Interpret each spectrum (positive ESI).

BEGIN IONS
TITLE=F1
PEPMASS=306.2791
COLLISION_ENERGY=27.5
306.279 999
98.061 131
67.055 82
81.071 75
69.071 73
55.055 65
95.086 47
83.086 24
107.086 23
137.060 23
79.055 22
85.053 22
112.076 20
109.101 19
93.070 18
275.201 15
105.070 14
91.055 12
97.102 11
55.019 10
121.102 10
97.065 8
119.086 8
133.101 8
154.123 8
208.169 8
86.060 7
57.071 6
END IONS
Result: Likely formula C20H35NO ([M+H]+, ion C20H36NO+). Confidence 0.73.
Possible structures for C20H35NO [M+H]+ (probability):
  0.49 2-[(8Z,11Z)-heptadeca-8,11-dienyl]-4,5-dihydro-1,3-oxazole, CCCCCC=CCC=CCCCCCCCC1=NCCO1
  0.51 other
Assigned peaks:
  306.279: precursor
  208.169: C13H22NO+ loss of C7H14
  154.123: C9H16NO+
  133.101: C10H13+
  121.102: C9H13+
  119.086: C9H11+
  112.076: C6H10NO+
  109.101: C8H13+
  107.086: C8H11+
  105.070: C8H9+
  98.061: C5H8NO+
  97.102: C7H13+
  97.065: C6H9O+
  95.086: C7H11+
  93.070: C7H9+
  91.055: C7H7+
  86.060: C4H8NO+
  83.086: C6H11+
  81.071: C6H9+
  79.055: C6H7+
  69.071: C5H9+
  67.055: C5H7+
  57.071: C4H9+
  55.055: C4H7+
  55.019: C3H3O+

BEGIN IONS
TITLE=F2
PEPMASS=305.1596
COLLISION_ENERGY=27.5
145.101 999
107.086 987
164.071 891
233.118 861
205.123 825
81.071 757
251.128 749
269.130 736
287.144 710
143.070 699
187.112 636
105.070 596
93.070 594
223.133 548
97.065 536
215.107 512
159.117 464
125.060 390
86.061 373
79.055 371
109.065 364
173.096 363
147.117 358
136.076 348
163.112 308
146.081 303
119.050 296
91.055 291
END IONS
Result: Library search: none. Formula: undetermined. Losses from the precursor: 3 H2O to 251.128. By mass alone: 143.070 C7H11O3+, 125.060 C7H9O2+, 109.065 C7H9O+, 107.086 C8H11+, 105.070 C8H9+, 97.065 C6H9O+, 93.070 C7H9+, 91.055 C7H7+, 86.061 C4H8NO+, 81.071 C6H9+, 79.055 C6H7+.

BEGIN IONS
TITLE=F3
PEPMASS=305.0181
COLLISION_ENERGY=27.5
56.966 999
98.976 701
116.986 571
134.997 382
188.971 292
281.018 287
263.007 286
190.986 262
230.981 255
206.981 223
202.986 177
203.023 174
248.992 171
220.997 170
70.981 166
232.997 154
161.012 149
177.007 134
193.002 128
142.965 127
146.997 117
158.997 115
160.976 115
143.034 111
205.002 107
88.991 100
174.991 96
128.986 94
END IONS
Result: Reads as calcium adduct ion (CaC9H13O9+). Confidence 0.79.

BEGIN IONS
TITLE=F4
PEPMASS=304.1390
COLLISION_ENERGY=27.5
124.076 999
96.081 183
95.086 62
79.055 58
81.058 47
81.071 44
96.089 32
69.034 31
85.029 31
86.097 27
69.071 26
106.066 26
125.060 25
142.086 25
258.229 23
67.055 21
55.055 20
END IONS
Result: Likely formula C13H21NO7 ([M+H]+, ion C13H22NO7+). Confidence 0.73.
Assigned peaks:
  124.076: C7H10NO+
  96.081: C6H10N+
  95.086: C7H11+
  81.071: C6H9+
  79.055: C6H7+

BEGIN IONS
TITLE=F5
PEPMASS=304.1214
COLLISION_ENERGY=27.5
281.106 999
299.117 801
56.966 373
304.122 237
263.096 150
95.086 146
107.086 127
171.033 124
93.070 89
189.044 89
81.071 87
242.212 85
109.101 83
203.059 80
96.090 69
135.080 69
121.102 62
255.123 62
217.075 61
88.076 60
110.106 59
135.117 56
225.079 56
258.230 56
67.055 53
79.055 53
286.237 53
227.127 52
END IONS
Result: Reads as calcium adduct ion (CaC15H22NO3+). Confidence 0.71.

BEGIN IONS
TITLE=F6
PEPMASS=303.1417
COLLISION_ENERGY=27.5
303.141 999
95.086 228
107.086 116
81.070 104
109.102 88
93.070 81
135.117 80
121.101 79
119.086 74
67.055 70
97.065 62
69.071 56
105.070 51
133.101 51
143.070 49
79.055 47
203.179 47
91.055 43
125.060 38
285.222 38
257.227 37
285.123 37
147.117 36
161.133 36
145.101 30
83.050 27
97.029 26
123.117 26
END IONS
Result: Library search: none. Ranked ion formulas (unconfirmed): C18H23O2S+ (88% of fragment height); C12H24NaO7+ (88% of fragment height). By mass alone: 161.133 C12H17+, 147.117 C11H15+, 145.101 C11H13+, 135.117 C10H15+, 133.101 C10H13+, 125.060 C7H9O2+, 123.117 C9H15+, 121.101 C9H13+, 119.086 C9H11+, 109.102 C8H13+, 107.086 C8H11+, 105.070 C8H9+, 97.065 C6H9O+, 97.029 C5H5O2+, 95.086 C7H11+, 93.070 C7H9+, 91.055 C7H7+, 83.050 C5H7O+, 81.070 C6H9+, 79.055 C6H7+, 69.071 C5H9+, 67.055 C5H7+.

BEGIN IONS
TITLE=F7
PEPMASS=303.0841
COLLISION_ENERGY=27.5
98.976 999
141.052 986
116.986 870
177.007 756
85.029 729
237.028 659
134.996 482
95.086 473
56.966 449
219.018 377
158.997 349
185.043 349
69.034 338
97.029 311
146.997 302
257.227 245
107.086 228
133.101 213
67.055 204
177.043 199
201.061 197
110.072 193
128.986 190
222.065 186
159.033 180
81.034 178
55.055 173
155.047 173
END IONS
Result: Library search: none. Formula: undetermined. By mass alone: 133.101 C10H13+, 107.086 C8H11+, 97.029 C5H5O2+, 95.086 C7H11+, 85.029 C4H5O2+, 69.034 C4H5O+, 67.055 C5H7+.

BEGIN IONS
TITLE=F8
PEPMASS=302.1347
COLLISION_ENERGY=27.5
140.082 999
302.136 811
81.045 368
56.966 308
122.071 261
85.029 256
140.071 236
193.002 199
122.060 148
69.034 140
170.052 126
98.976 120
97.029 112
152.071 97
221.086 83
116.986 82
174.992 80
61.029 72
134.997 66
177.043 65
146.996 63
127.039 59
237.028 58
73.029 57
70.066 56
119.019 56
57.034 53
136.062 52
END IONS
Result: Likely formula C12H19N3O6 ([M+H]+, ion C12H20N3O6+). Confidence 0.76.
Assigned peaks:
  302.136: precursor
  152.071: C8H10NO2+
  140.082: C6H10N3O+
  140.071: C7H10NO2+
  127.039: C6H7O3+
  122.071: C6H8N3+
  122.060: C7H8NO+
  97.029: C5H5O2+
  85.029: C4H5O2+
  81.045: C4H5N2+
  73.029: C3H5O2+
  70.066: C4H8N+
  69.034: C4H5O+
  61.029: C2H5O2+
  57.034: C3H5O+

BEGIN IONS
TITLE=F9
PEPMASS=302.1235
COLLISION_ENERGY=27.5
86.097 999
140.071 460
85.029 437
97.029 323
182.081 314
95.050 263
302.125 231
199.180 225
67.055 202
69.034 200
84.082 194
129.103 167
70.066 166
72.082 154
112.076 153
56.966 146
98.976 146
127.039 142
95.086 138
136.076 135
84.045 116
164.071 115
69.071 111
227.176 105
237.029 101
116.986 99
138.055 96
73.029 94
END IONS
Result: Best ion formula, uncertain: C13H20NO7+. Confidence 0.85.
Assigned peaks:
  302.125: precursor
  182.081: C9H12NO3+
  164.071: C9H10NO2+
  140.071: C7H10NO2+
  138.055: C7H8NO2+
  136.076: C8H10NO+
  127.039: C6H7O3+
  112.076: C6H10NO+
  97.029: C5H5O2+
  95.086: C7H11+
  95.050: C6H7O+
  86.097: C5H12N+
  85.029: C4H5O2+
  84.082: C5H10N+
  84.045: C4H6NO+
  73.029: C3H5O2+
  72.082: C4H10N+
  70.066: C4H8N+
  69.071: C5H9+
  69.034: C4H5O+
  67.055: C5H7+

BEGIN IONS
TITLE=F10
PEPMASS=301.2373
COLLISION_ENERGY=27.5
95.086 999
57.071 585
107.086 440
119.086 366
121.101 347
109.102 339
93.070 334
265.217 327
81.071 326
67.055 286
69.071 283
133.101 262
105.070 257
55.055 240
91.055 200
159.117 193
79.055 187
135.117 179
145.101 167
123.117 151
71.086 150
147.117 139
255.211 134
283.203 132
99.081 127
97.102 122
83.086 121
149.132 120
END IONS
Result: Likely formula C17H32O4 ([M+H]+, ion C17H33O4+). Confidence 0.88.
Assigned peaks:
  265.217: C17H29O2+ loss of 2 H2O
  159.117: C12H15+
  149.132: C11H17+
  147.117: C11H15+
  145.101: C11H13+
  135.117: C10H15+
  133.101: C10H13+
  123.117: C9H15+
  121.101: C9H13+
  119.086: C9H11+
  109.102: C8H13+
  107.086: C8H11+
  105.070: C8H9+
  99.081: C6H11O+
  97.102: C7H13+
  95.086: C7H11+
  93.070: C7H9+
  91.055: C7H7+
  83.086: C6H11+
  81.071: C6H9+
  79.055: C6H7+
  71.086: C5H11+
  69.071: C5H9+
  67.055: C5H7+
  57.071: C4H9+
  55.055: C4H7+

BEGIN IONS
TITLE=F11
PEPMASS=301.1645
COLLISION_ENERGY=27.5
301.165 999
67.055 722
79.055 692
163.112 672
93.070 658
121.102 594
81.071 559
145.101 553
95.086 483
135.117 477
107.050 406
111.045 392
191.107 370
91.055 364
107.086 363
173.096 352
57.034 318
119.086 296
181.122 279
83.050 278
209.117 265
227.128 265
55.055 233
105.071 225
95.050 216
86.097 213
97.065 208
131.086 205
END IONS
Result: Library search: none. Formula: undetermined. Losses from the precursor: C6H12O6 to 121.102. By mass alone: 163.112 C11H15O+, 135.117 C10H15+, 121.102 C9H13+, 119.086 C9H11+, 111.045 C6H7O2+, 107.086 C8H11+, 107.050 C7H7O+, 105.071 C8H9+, 97.065 C6H9O+, 95.086 C7H11+, 95.050 C6H7O+, 93.070 C7H9+, 91.055 C7H7+, 86.097 C5H12N+, 83.050 C5H7O+, 81.071 C6H9+, 79.055 C6H7+.

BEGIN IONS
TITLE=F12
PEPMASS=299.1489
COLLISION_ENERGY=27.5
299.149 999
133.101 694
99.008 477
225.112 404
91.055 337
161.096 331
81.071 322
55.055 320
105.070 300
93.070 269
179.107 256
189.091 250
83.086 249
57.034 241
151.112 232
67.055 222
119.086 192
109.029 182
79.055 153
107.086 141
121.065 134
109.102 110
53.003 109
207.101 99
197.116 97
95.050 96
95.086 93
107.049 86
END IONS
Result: Likely formula C15H22O6 ([M+H]+, ion C15H23O6+). Confidence 0.80.
Assigned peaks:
  299.149: precursor
  225.112: C12H17O4+ loss of C3H6O2
  189.091: C12H13O2+
  179.107: C11H15O2+
  161.096: C11H13O+
  151.112: C10H15O+
  133.101: C10H13+
  121.065: C8H9O+
  119.086: C9H11+
  109.102: C8H13+
  109.029: C6H5O2+
  107.086: C8H11+
  107.049: C7H7O+
  105.070: C8H9+
  99.008: C4H3O3+
  95.086: C7H11+
  95.050: C6H7O+
  93.070: C7H9+
  91.055: C7H7+
  83.086: C6H11+
  81.071: C6H9+
  79.055: C6H7+
  67.055: C5H7+
  57.034: C3H5O+
  55.055: C4H7+
  53.003: C3HO+

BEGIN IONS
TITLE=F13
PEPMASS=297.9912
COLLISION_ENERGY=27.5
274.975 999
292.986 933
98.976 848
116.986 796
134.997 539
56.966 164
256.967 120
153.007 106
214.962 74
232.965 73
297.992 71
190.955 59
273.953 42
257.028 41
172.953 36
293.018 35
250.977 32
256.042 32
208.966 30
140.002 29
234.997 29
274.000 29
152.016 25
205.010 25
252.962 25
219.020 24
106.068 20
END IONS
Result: Likely inorganic or metal-containing ion. Confidence 0.80.

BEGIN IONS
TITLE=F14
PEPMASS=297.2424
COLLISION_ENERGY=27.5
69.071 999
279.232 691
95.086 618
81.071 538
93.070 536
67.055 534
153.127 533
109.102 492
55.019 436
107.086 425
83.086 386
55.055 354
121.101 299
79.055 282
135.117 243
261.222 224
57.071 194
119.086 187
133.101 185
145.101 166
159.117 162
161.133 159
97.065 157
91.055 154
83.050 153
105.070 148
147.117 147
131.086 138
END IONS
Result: Likely the lipid FA 18:2;O (C18H32O3, [M+H]+). Confidence 0.88.
Assigned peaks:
  279.232: C18H31O2+ loss of H2O
  261.222: C18H29O+ loss of 2 H2O
  161.133: C12H17+
  159.117: C12H15+
  153.127: C10H17O+
  147.117: C11H15+
  145.101: C11H13+
  135.117: C10H15+
  133.101: C10H13+
  131.086: C10H11+
  121.101: C9H13+
  119.086: C9H11+
  109.102: C8H13+
  107.086: C8H11+
  105.070: C8H9+
  97.065: C6H9O+
  95.086: C7H11+
  93.070: C7H9+
  91.055: C7H7+
  83.086: C6H11+
  83.050: C5H7O+
  81.071: C6H9+
  79.055: C6H7+
  69.071: C5H9+
  67.055: C5H7+
  57.071: C4H9+
  55.055: C4H7+
  55.019: C3H3O+

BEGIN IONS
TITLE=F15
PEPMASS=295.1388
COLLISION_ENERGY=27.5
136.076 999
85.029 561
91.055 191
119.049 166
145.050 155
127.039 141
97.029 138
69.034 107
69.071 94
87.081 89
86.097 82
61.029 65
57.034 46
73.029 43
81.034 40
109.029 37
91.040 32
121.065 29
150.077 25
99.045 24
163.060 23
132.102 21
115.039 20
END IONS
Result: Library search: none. Formula: undetermined. By mass alone: 136.076 C8H10NO+, 91.055 C7H7+, 87.081 C5H11O+, 86.097 C5H12N+, 85.029 C4H5O2+, 69.071 C5H9+, 69.034 C4H5O+.

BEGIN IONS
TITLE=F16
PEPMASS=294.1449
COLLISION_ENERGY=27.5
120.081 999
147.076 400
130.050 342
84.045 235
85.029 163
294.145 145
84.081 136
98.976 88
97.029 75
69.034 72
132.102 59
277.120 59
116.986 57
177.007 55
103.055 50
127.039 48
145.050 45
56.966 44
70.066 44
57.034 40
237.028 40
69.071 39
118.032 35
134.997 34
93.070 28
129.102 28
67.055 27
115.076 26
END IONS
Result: Tentatively Phe-Gln, NC(=O)CCC(NC(=O)C(N)Cc1ccccc1)C(=O)O or a related isomer (C14H19N3O4, [M+H]+). Likely class: Carboxylic acids and derivatives. Confidence 0.68.
Possible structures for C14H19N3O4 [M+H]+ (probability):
  0.68 Phe-Gln, NC(=O)CCC(NC(=O)C(N)Cc1ccccc1)C(=O)O
  0.32 other
Assigned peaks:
  294.145: precursor
  277.120: C14H17N2O4+ loss of NH3
  147.076: C5H11N2O3+
  145.050: C6H9O4+
  132.102: C6H14NO2+
  130.050: C5H8NO3+
  127.039: C6H7O3+
  120.081: C8H10N+
  103.055: C8H7+
  97.029: C5H5O2+
  85.029: C4H5O2+
  84.081: C5H10N+
  84.045: C4H6NO+
  70.066: C4H8N+
  69.034: C4H5O+
  57.034: C3H5O+

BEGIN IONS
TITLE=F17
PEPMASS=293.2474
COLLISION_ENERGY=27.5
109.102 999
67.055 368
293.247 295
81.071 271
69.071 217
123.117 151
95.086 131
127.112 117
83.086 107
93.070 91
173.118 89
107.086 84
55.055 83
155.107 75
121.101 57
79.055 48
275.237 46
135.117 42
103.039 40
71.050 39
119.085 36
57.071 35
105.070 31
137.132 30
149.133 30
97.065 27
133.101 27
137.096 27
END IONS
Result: A weak lead: FA 18:3 methyl ester, C19H32O2, [M+H]+. Confidence 0.56.
Assigned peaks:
  293.247: precursor
  275.237: C19H31O+ loss of H2O
  155.107: C9H15O2+
  135.117: C10H15+
  127.112: C8H15O+
  123.117: C9H15+
  121.101: C9H13+
  109.102: C8H13+
  107.086: C8H11+
  95.086: C7H11+
  93.070: C7H9+
  83.086: C6H11+
  81.071: C6H9+
  79.055: C6H7+
  69.071: C5H9+
  67.055: C5H7+
  55.055: C4H7+

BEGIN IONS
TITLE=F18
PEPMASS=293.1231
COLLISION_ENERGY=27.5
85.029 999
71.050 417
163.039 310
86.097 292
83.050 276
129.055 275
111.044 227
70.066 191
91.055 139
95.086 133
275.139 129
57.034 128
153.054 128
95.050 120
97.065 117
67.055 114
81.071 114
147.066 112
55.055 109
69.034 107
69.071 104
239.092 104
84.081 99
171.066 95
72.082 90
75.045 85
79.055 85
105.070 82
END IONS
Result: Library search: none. Formula: undetermined. Losses from the precursor: 3 H2O to 239.092, C6H10O4 to 147.066. By mass alone: 171.066 C8H11O4+, 147.066 C6H11O4+, 129.055 C6H9O3+, 111.044 C6H7O2+, 97.065 C6H9O+, 95.086 C7H11+, 95.050 C6H7O+, 91.055 C7H7+, 86.097 C5H12N+, 85.029 C4H5O2+, 84.081 C5H10N+, 83.050 C5H7O+, 79.055 C6H7+, 75.045 C3H7O2+, 72.082 C4H10N+, 71.050 C4H7O+, 70.066 C4H8N+, 69.034 C4H5O+.

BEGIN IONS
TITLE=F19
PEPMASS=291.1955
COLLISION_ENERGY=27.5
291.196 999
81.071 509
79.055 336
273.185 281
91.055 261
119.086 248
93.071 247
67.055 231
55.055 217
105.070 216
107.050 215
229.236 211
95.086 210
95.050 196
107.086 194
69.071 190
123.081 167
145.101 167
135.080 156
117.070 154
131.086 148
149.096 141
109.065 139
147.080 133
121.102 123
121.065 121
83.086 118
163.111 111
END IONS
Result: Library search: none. Formula: undetermined. Losses from the precursor: H2O to 273.185. By mass alone: 149.096 C10H13O+, 145.101 C11H13+, 135.080 C9H11O+, 131.086 C10H11+, 123.081 C8H11O+, 121.102 C9H13+, 121.065 C8H9O+, 119.086 C9H11+, 117.070 C9H9+, 109.065 C7H9O+, 107.086 C8H11+, 107.050 C7H7O+, 105.070 C8H9+, 95.086 C7H11+, 95.050 C6H7O+, 93.071 C7H9+, 91.055 C7H7+, 83.086 C6H11+, 81.071 C6H9+, 79.055 C6H7+, 69.071 C5H9+, 67.055 C5H7+.

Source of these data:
Study organism: Causonis japonica
Acquired on: Q Exactive
Dataset: Reference metabolome of Causonis japonica, several tissues, redundant spectra removed
